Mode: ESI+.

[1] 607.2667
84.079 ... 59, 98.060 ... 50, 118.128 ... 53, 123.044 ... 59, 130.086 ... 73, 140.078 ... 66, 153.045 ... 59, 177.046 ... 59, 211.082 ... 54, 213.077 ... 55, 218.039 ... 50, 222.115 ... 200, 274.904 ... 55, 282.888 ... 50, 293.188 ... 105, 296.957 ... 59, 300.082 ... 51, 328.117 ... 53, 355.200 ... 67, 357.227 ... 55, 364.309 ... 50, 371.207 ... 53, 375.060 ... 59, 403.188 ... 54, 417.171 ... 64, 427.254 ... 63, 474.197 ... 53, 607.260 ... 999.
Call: Fragments with one fitting formula: 123.044 C7H7O2+. No confident formula. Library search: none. Retention 2.0 min.

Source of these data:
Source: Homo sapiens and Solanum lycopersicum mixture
MS platform: maXis
Material: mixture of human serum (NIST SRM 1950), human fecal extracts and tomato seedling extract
Extract: 70/30 methanol/water, SPE Oasis HLB
Serum percent: 0
Project: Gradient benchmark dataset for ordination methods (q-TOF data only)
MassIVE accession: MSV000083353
